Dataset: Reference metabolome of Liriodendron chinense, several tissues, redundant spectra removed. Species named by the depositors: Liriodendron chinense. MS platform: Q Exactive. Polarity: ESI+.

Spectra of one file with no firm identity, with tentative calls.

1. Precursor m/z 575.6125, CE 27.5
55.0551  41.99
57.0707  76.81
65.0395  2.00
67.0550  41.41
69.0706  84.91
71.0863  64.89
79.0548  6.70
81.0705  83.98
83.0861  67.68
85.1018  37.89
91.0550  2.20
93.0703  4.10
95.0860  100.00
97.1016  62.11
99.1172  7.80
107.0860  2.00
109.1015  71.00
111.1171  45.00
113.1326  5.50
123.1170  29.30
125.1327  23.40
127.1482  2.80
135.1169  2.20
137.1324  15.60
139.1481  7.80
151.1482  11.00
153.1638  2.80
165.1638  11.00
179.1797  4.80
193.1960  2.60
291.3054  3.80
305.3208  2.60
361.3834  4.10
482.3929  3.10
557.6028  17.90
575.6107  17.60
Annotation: Best ion formula, uncertain: C40H79O+. Estimated probability 0.81.
Peak assignments: 575.6107 = precursor | 557.6028 = C40H77+ loss of H2O | 361.3834 = C26H49+ | 179.1797 = C13H23+ | 165.1638 = C12H21+ | 151.1482 = C11H19+ | 139.1481 = C10H19+ | 137.1324 = C10H17+ | 125.1327 = C9H17+ | 123.1170 = C9H15+ | 113.1326 = C8H17+ | 111.1171 = C8H15+ | 109.1015 = C8H13+ | 99.1172 = C7H15+ | 97.1016 = C7H13+ | 95.0860 = C7H11+ | 93.0703 = C7H9+ | 85.1018 = C6H13+ | 83.0861 = C6H11+ | 81.0705 = C6H9+ | 79.0548 = C6H7+ | 71.0863 = C5H11+ | 69.0706 = C5H9+ | 67.0550 = C5H7+ | 57.0707 = C4H9+ | 55.0551 = C4H7+

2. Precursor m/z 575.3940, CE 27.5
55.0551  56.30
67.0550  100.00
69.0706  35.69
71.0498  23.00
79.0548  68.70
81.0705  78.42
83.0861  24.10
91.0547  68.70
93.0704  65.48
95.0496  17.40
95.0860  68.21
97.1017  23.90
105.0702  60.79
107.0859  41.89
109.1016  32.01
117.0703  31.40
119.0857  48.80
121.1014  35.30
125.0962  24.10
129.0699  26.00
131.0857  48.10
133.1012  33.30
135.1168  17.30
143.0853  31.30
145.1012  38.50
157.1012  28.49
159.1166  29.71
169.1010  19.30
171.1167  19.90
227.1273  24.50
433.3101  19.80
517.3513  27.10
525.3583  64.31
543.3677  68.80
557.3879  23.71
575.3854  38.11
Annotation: Likely formula C34H54O7 ([M+H]+, ion C34H55O7+). Estimated probability 0.76.
Peak assignments: 543.3677 = C33H51O6+ loss of CH4O | 525.3583 = C33H49O5+ loss of CH6O2 | 227.1273 = C12H19O4+ | 171.1167 = C13H15+ | 169.1010 = C13H13+ | 159.1166 = C12H15+ | 157.1012 = C12H13+ | 145.1012 = C11H13+ | 143.0853 = C11H11+ | 135.1168 = C10H15+ | 133.1012 = C10H13+ | 131.0857 = C10H11+ | 129.0699 = C10H9+ | 125.0962 = C8H13O+ | 121.1014 = C9H13+ | 119.0857 = C9H11+ | 117.0703 = C9H9+ | 109.1016 = C8H13+ | 107.0859 = C8H11+ | 105.0702 = C8H9+ | 97.1017 = C7H13+ | 95.0860 = C7H11+ | 95.0496 = C6H7O+ | 93.0704 = C7H9+ | 91.0547 = C7H7+ | 83.0861 = C6H11+ | 81.0705 = C6H9+ | 79.0548 = C6H7+ | 71.0498 = C4H7O+ | 69.0706 = C5H9+ | 67.0550 = C5H7+ | 55.0551 = C4H7+

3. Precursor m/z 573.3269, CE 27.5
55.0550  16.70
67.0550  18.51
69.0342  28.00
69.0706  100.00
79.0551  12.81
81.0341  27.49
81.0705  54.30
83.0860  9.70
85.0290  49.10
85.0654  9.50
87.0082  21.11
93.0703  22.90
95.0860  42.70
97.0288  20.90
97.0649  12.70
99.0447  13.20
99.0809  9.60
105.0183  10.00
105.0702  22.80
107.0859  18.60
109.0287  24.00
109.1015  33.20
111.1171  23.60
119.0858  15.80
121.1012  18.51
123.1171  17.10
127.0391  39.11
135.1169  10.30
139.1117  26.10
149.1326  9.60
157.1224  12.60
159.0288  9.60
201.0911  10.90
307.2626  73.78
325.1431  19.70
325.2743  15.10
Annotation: Likely formula C29H48O11 ([M+H]+, ion C29H49O11+). Estimated probability 0.88.
Peak assignments: 325.2743 = C20H37O3+ | 307.2626 = C20H35O2+ | 201.0911 = C13H13O2+ | 159.0288 = C6H7O5+ | 157.1224 = C9H17O2+ | 149.1326 = C11H17+ | 139.1117 = C9H15O+ | 135.1169 = C10H15+ | 127.0391 = C6H7O3+ | 123.1171 = C9H15+ | 121.1012 = C9H13+ | 119.0858 = C9H11+ | 111.1171 = C8H15+ | 109.1015 = C8H13+ | 109.0287 = C6H5O2+ | 107.0859 = C8H11+ | 105.0702 = C8H9+ | 105.0183 = C3H5O4+ | 99.0809 = C6H11O+ | 99.0447 = C5H7O2+ | 97.0649 = C6H9O+ | 97.0288 = C5H5O2+ | 95.0860 = C7H11+ | 93.0703 = C7H9+ | 87.0082 = C3H3O3+ | 85.0654 = C5H9O+ | 85.0290 = C4H5O2+ | 83.0860 = C6H11+ | 81.0705 = C6H9+ | 81.0341 = C5H5O+ | 79.0551 = C6H7+ | 69.0706 = C5H9+ | 69.0342 = C4H5O+ | 67.0550 = C5H7+ | 55.0550 = C4H7+

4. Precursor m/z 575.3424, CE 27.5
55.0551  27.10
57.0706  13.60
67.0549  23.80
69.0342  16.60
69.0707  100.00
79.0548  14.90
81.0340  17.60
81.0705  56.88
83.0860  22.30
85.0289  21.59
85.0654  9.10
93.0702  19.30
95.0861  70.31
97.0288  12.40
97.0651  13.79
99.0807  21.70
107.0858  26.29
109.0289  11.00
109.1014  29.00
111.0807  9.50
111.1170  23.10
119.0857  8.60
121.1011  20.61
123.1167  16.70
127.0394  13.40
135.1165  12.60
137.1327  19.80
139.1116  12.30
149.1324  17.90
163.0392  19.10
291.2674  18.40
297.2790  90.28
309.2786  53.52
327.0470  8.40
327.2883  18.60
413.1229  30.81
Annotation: Likely formula C29H50O11 ([M+H]+, ion C29H51O11+). Estimated probability 0.84.
Peak assignments: 309.2786 = C20H37O2+ | 297.2790 = C19H37O2+ | 163.0392 = C9H7O3+ | 149.1324 = C11H17+ | 139.1116 = C9H15O+ | 137.1327 = C10H17+ | 135.1165 = C10H15+ | 127.0394 = C6H7O3+ | 123.1167 = C9H15+ | 121.1011 = C9H13+ | 119.0857 = C9H11+ | 111.1170 = C8H15+ | 111.0807 = C7H11O+ | 109.1014 = C8H13+ | 109.0289 = C6H5O2+ | 107.0858 = C8H11+ | 99.0807 = C6H11O+ | 97.0651 = C6H9O+ | 97.0288 = C5H5O2+ | 95.0861 = C7H11+ | 93.0702 = C7H9+ | 85.0654 = C5H9O+ | 85.0289 = C4H5O2+ | 83.0860 = C6H11+ | 81.0705 = C6H9+ | 81.0340 = C5H5O+ | 79.0548 = C6H7+ | 69.0707 = C5H9+ | 69.0342 = C4H5O+ | 67.0549 = C5H7+ | 57.0706 = C4H9+ | 55.0551 = C4H7+

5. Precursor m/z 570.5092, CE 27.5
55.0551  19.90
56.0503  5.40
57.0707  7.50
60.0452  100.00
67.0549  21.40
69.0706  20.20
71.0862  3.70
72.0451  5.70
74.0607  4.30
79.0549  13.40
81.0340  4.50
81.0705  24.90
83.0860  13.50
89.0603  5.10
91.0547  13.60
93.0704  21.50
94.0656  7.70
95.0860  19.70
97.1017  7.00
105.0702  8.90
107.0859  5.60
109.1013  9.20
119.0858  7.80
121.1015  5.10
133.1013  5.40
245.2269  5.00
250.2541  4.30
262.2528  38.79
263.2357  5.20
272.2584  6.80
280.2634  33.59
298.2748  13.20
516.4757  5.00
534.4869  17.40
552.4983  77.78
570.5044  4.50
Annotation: Likely formula C34H67NO5 ([M+H]+, ion C34H68NO5+). Estimated probability 0.97.
Peak assignments: 570.5044 = precursor | 552.4983 = C34H66NO4+ loss of H2O | 298.2748 = C18H36NO2+ | 280.2634 = C18H34NO+ | 272.2584 = C16H34NO2+ | 262.2528 = C18H32N+ | 250.2541 = C17H32N+ | 245.2269 = C18H29+ | 133.1013 = C10H13+ | 121.1015 = C9H13+ | 119.0858 = C9H11+ | 109.1013 = C8H13+ | 107.0859 = C8H11+ | 105.0702 = C8H9+ | 97.1017 = C7H13+ | 95.0860 = C7H11+ | 94.0656 = C6H8N+ | 93.0704 = C7H9+ | 91.0547 = C7H7+ | 83.0860 = C6H11+ | 81.0705 = C6H9+ | 81.0340 = C5H5O+ | 79.0549 = C6H7+ | 74.0607 = C3H8NO+ | 72.0451 = C3H6NO+ | 69.0706 = C5H9+ | 67.0549 = C5H7+ | 60.0452 = C2H6NO+ | 57.0707 = C4H9+ | 56.0503 = C3H6N+ | 55.0551 = C4H7+

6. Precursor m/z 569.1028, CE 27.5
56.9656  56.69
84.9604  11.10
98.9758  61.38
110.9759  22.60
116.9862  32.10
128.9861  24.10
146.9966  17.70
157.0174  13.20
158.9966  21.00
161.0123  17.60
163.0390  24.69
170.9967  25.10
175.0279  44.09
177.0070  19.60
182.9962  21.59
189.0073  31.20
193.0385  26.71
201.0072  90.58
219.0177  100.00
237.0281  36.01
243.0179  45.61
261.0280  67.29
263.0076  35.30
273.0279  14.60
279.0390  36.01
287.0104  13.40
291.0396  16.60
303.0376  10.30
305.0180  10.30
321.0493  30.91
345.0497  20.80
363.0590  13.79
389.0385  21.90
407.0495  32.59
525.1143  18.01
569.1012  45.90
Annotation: Mass differences fit CO2 to 525.1143, C6H10O5 to 407.0495.

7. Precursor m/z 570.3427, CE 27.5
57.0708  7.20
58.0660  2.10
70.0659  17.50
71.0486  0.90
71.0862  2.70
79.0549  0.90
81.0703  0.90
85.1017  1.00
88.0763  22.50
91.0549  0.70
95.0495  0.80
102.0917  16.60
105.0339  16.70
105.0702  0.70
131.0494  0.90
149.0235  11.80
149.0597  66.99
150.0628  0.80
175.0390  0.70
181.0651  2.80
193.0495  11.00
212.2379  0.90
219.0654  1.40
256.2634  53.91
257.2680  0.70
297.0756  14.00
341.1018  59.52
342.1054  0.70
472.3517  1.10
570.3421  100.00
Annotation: Ranked ion formulas (unconfirmed): C33H48NO7+, score 0.77. Under C33H48NO7+: assigned ions: 341.1018 C19H17O6+, 297.0756 C17H13O5+, 256.2634 C16H34NO+, 193.0495 C10H9O4+, 181.0651 C13H9O+, 149.0597 C9H9O2+, 149.0235 C8H5O3+, 105.0339 C7H5O+, 102.0917 C5H12NO+, 88.0763 C4H10NO+, 71.0862 C5H11+, 70.0659 C4H8N+, 57.0708 C4H9+.

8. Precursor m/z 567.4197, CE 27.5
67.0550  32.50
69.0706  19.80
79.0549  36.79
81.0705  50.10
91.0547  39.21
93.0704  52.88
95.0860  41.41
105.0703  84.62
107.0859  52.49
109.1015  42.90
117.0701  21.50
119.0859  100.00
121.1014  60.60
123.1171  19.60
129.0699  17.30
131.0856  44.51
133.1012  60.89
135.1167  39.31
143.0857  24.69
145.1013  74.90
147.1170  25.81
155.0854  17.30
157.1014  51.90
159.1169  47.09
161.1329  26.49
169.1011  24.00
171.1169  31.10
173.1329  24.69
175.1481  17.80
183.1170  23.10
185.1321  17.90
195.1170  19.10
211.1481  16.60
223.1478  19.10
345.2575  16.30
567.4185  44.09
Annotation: Likely formula C40H54O2 ([M+H]+, ion C40H55O2+). Class: Prenol lipids. Estimated probability 0.85.
Peak assignments: 567.4185 = precursor | 345.2575 = C26H33+ | 223.1478 = C17H19+ | 211.1481 = C16H19+ | 195.1170 = C15H15+ | 185.1321 = C14H17+ | 183.1170 = C14H15+ | 175.1481 = C13H19+ | 173.1329 = C13H17+ | 171.1169 = C13H15+ | 169.1011 = C13H13+ | 161.1329 = C12H17+ | 159.1169 = C12H15+ | 157.1014 = C12H13+ | 155.0854 = C12H11+ | 147.1170 = C11H15+ | 145.1013 = C11H13+ | 143.0857 = C11H11+ | 135.1167 = C10H15+ | 133.1012 = C10H13+ | 131.0856 = C10H11+ | 129.0699 = C10H9+ | 123.1171 = C9H15+ | 121.1014 = C9H13+ | 119.0859 = C9H11+ | 117.0701 = C9H9+ | 109.1015 = C8H13+ | 107.0859 = C8H11+ | 105.0703 = C8H9+ | 95.0860 = C7H11+ | 93.0704 = C7H9+ | 91.0547 = C7H7+ | 81.0705 = C6H9+ | 79.0549 = C6H7+ | 69.0706 = C5H9+ | 67.0550 = C5H7+
Chance of each structure for C40H54O2 [M+H]+: Diatoxanthin, CC(C#CC1=C(C)CC(O)CC1(C)C)=CC=CC(C)=CC=CC=C(C)C=CC=C(C)C=CC1=C(C)CC(O)CC1(C)C (11%) | other (89%)

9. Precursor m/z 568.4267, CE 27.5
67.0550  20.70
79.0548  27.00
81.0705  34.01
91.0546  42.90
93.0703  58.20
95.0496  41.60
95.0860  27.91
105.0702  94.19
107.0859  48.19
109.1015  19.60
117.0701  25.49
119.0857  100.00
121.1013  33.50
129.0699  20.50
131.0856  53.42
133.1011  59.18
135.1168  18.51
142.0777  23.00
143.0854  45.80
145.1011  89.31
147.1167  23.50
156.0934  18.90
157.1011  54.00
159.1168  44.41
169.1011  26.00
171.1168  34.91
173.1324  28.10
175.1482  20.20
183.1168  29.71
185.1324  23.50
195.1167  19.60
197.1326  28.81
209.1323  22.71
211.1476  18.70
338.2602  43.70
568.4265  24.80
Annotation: Ranked ion formulas (unconfirmed): C38H54N3O+, score 0.15. Small ions: 173.1324 C13H17+, 171.1168 C13H15+, 169.1011 C13H13+, 159.1168 C12H15+, 157.1011 C12H13+, 147.1167 C11H15+, 145.1011 C11H13+, 143.0854 C11H11+, 135.1168 C10H15+, 133.1011 C10H13+, 131.0856 C10H11+, 129.0699 C10H9+, 121.1013 C9H13+, 119.0857 C9H11+, 117.0701 C9H9+, 109.1015 C8H13+, 107.0859 C8H11+, 105.0702 C8H9+, 95.0860 C7H11+, 95.0496 C6H7O+, 93.0703 C7H9+, 91.0546 C7H7+. Often a marker: 91.0546 (benzyl or tropylium); isomers are possible.

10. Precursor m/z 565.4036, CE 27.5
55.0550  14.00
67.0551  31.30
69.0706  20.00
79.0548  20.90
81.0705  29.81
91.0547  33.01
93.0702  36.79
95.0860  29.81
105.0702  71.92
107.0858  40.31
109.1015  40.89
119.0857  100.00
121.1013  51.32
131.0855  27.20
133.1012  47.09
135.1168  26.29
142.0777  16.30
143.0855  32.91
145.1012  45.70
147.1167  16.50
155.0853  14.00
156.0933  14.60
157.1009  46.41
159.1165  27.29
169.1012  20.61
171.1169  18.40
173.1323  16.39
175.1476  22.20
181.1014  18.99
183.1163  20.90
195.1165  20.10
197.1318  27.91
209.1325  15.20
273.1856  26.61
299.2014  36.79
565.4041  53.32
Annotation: Tentatively CC(C#CC1=C(C)CC(O)CC1(C)C)=CC=CC(C)=CC=CC=C(C)C=CC=C(C)C#CC1C(C)=CC(O)CC1(C)C or a related isomer (C40H52O2, [M+H]+). Class: Prenol lipids. Estimated probability 0.51.
Peak assignments: 565.4041 = precursor | 299.2014 = C20H27O2+ | 273.1856 = C18H25O2+ | 209.1325 = C16H17+ | 197.1318 = C15H17+ | 195.1165 = C15H15+ | 183.1163 = C14H15+ | 181.1014 = C14H13+ | 175.1476 = C13H19+ | 173.1323 = C13H17+ | 171.1169 = C13H15+ | 169.1012 = C13H13+ | 159.1165 = C12H15+ | 157.1009 = C12H13+ | 156.0933 = C12H12+• | 155.0853 = C12H11+ | 147.1167 = C11H15+ | 145.1012 = C11H13+ | 143.0855 = C11H11+ | 142.0777 = C11H10+• | 135.1168 = C10H15+ | 133.1012 = C10H13+ | 131.0855 = C10H11+ | 121.1013 = C9H13+ | 119.0857 = C9H11+ | 109.1015 = C8H13+ | 107.0858 = C8H11+ | 105.0702 = C8H9+ | 95.0860 = C7H11+ | 93.0702 = C7H9+ | 91.0547 = C7H7+ | 81.0705 = C6H9+ | 79.0548 = C6H7+ | 69.0706 = C5H9+ | 67.0551 = C5H7+ | 55.0550 = C4H7+
Chance of each structure: violaxanthin, CC(C=CC=C(C)C=CC12OC1(C)CC(O)CC2(C)C)=CC=CC=C(C)C=CC=C(C)C=CC12OC1(C)CC(O)CC2(C)C as [M+H-2H2O]+ (5%) | CC(C#CC1=C(C)CC(O)CC1(C)C)=CC=CC(C)=CC=CC=C(C)C=CC=C(C)C#CC1C(C)=CC(O)CC1(C)C as [M+H]+ (5%) | other (90%)

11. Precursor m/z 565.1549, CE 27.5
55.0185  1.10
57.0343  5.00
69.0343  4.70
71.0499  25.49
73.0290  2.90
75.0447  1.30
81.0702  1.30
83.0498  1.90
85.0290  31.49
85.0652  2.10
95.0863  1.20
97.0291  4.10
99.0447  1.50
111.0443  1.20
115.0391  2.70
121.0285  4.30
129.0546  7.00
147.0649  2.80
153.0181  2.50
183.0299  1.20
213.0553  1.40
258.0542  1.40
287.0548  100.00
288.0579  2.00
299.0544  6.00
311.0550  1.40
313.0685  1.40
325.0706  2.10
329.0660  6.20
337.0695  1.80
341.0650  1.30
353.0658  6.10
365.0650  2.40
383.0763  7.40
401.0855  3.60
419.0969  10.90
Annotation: Tentatively CC1OC(OC2C(Oc3c(-c4ccc(O)cc4)oc4cc(O)cc(O)c4c3=O)OCC(O)C2O)C(O)C(O)C1O or a related isomer (C26H28O14, [M+H]+). Class: Flavonoids. Estimated probability 0.53.
Peak assignments: 419.0969 = C20H19O10+ | 383.0763 = C20H15O8+ | 353.0658 = C19H13O7+ | 329.0660 = C17H13O7+ | 299.0544 = C16H11O6+ | 287.0548 = C15H11O6+ | 129.0546 = C6H9O3+ | 121.0285 = C7H5O2+ | 97.0291 = C5H5O2+ | 85.0290 = C4H5O2+ | 71.0499 = C4H7O+ | 69.0343 = C4H5O+ | 57.0343 = C3H5O+
Chance of each structure for C26H28O14 [M+H]+: CC1OC(OC2C(Oc3c(-c4ccc(O)cc4)oc4cc(O)cc(O)c4c3=O)OCC(O)C2O)C(O)C(O)C1O (7%) | Artabotryside B, CC1OC(OC2C(Oc3c(-c4ccc(O)cc4)oc4cc(O)cc(O)c4c3=O)OC(CO)C2O)C(O)C(O)C1O (4%) | other (89%)

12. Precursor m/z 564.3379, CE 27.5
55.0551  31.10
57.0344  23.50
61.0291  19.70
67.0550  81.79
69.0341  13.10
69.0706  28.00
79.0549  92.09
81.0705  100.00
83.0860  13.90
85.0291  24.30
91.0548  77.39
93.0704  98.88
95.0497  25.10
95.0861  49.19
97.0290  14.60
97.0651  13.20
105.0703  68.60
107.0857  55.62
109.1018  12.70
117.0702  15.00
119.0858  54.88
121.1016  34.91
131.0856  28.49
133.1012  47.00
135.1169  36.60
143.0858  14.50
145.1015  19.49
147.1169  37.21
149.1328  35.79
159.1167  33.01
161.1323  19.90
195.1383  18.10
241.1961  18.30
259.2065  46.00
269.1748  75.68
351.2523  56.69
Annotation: Likely formula C27H46O11 ([M+NH4]+, ion C27H50NO11+). Estimated probability 0.76.
Peak assignments: 351.2523 = C21H35O4+ | 269.1748 = C15H25O4+ | 259.2065 = C18H27O+ | 241.1961 = C18H25+ | 195.1383 = C12H19O2+ | 161.1323 = C12H17+ | 159.1167 = C12H15+ | 149.1328 = C11H17+ | 147.1169 = C11H15+ | 145.1015 = C11H13+ | 143.0858 = C11H11+ | 135.1169 = C10H15+ | 133.1012 = C10H13+ | 131.0856 = C10H11+ | 121.1016 = C9H13+ | 119.0858 = C9H11+ | 117.0702 = C9H9+ | 109.1018 = C8H13+ | 107.0857 = C8H11+ | 105.0703 = C8H9+ | 97.0651 = C6H9O+ | 97.0290 = C5H5O2+ | 95.0861 = C7H11+ | 95.0497 = C6H7O+ | 93.0704 = C7H9+ | 91.0548 = C7H7+ | 85.0291 = C4H5O2+ | 83.0860 = C6H11+ | 81.0705 = C6H9+ | 79.0549 = C6H7+ | 69.0706 = C5H9+ | 69.0341 = C4H5O+ | 67.0550 = C5H7+ | 61.0291 = C2H5O2+ | 57.0344 = C3H5O+ | 55.0551 = C4H7+

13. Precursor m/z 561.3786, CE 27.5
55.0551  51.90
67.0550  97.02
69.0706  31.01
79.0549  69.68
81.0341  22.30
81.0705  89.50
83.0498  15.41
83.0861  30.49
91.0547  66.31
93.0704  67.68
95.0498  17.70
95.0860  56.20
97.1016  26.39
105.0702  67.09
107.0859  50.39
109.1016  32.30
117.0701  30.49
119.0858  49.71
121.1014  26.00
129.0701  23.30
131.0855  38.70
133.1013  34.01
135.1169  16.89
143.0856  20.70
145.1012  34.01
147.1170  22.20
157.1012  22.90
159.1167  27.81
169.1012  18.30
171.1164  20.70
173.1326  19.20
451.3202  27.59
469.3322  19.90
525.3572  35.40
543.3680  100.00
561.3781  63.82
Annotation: Likely formula C33H52O7 ([M+H]+, ion C33H53O7+). Estimated probability 0.76.
Peak assignments: 561.3781 = precursor | 543.3680 = C33H51O6+ loss of H2O | 525.3572 = C33H49O5+ loss of 2 H2O | 469.3322 = C30H45O4+ loss of C3H8O3 | 451.3202 = C30H43O3+ | 173.1326 = C13H17+ | 171.1164 = C13H15+ | 169.1012 = C13H13+ | 159.1167 = C12H15+ | 157.1012 = C12H13+ | 147.1170 = C11H15+ | 145.1012 = C11H13+ | 143.0856 = C11H11+ | 135.1169 = C10H15+ | 133.1013 = C10H13+ | 131.0855 = C10H11+ | 129.0701 = C10H9+ | 121.1014 = C9H13+ | 119.0858 = C9H11+ | 117.0701 = C9H9+ | 109.1016 = C8H13+ | 107.0859 = C8H11+ | 105.0702 = C8H9+ | 97.1016 = C7H13+ | 95.0860 = C7H11+ | 95.0498 = C6H7O+ | 93.0704 = C7H9+ | 91.0547 = C7H7+ | 83.0861 = C6H11+ | 83.0498 = C5H7O+ | 81.0705 = C6H9+ | 81.0341 = C5H5O+ | 79.0549 = C6H7+ | 69.0706 = C5H9+ | 67.0550 = C5H7+ | 55.0551 = C4H7+

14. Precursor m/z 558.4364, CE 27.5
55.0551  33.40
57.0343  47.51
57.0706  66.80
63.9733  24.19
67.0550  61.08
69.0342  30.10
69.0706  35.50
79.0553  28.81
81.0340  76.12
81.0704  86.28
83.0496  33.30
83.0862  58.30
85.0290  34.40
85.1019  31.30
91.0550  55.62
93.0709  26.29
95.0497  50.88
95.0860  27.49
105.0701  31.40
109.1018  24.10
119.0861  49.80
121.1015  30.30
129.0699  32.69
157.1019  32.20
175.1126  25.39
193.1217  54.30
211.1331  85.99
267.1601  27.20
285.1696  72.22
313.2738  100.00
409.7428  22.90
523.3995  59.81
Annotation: Best ion formula, uncertain: C31H60NO7+.
Peak assignments: 523.3995 = C31H55O6+ loss of H2O + NH3 | 313.2738 = C19H37O3+ | 285.1696 = C15H25O5+ | 267.1601 = C15H23O4+ | 211.1331 = C12H19O3+ | 193.1217 = C12H17O2+ | 175.1126 = C12H15O+ | 157.1019 = C12H13+ | 129.0699 = C10H9+ | 121.1015 = C9H13+ | 119.0861 = C9H11+ | 109.1018 = C8H13+ | 105.0701 = C8H9+ | 95.0860 = C7H11+ | 95.0497 = C6H7O+ | 93.0709 = C7H9+ | 91.0550 = C7H7+ | 85.1019 = C6H13+ | 85.0290 = C4H5O2+ | 83.0862 = C6H11+ | 83.0496 = C5H7O+ | 81.0704 = C6H9+ | 81.0340 = C5H5O+ | 69.0706 = C5H9+ | 69.0342 = C4H5O+ | 67.0550 = C5H7+ | 57.0706 = C4H9+ | 57.0343 = C3H5O+ | 55.0551 = C4H7+

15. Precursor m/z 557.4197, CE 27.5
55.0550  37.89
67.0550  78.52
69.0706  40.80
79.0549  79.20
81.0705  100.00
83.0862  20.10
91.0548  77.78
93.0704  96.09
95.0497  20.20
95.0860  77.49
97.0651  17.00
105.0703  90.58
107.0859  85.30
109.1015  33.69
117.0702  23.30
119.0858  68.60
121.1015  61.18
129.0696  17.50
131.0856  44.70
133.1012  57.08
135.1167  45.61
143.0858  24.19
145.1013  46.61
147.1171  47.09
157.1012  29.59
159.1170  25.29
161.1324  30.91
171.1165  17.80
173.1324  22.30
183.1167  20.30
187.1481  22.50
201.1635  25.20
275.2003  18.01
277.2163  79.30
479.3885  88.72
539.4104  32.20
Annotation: Best ion formula, uncertain: C35H57O5+.
Peak assignments: 539.4104 = C35H55O4+ loss of H2O | 479.3885 = C33H51O2+ loss of C2H6O3 | 277.2163 = C18H29O2+ | 275.2003 = C18H27O2+ | 201.1635 = C15H21+ | 187.1481 = C14H19+ | 183.1167 = C14H15+ | 173.1324 = C13H17+ | 171.1165 = C13H15+ | 161.1324 = C12H17+ | 159.1170 = C12H15+ | 157.1012 = C12H13+ | 147.1171 = C11H15+ | 145.1013 = C11H13+ | 143.0858 = C11H11+ | 135.1167 = C10H15+ | 133.1012 = C10H13+ | 131.0856 = C10H11+ | 129.0696 = C10H9+ | 121.1015 = C9H13+ | 119.0858 = C9H11+ | 117.0702 = C9H9+ | 109.1015 = C8H13+ | 107.0859 = C8H11+ | 105.0703 = C8H9+ | 97.0651 = C6H9O+ | 95.0860 = C7H11+ | 95.0497 = C6H7O+ | 93.0704 = C7H9+ | 91.0548 = C7H7+ | 83.0862 = C6H11+ | 81.0705 = C6H9+ | 79.0549 = C6H7+ | 69.0706 = C5H9+ | 67.0550 = C5H7+ | 55.0550 = C4H7+

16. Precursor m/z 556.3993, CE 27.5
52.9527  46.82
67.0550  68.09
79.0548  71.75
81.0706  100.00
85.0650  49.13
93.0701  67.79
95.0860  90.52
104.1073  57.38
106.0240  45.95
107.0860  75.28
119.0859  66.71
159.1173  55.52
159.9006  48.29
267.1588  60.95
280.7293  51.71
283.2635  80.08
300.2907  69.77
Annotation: Best ion formula, uncertain: C34H54NO5+. Estimated probability 0.73.
Peak assignments: 300.2907 = C18H38NO2+ | 283.2635 = C18H35O2+ | 267.1588 = C15H23O4+ | 159.1173 = C12H15+ | 119.0859 = C9H11+ | 107.0860 = C8H11+ | 104.1073 = C5H14NO+ | 95.0860 = C7H11+ | 93.0701 = C7H9+ | 85.0650 = C5H9O+ | 81.0706 = C6H9+ | 79.0548 = C6H7+ | 67.0550 = C5H7+
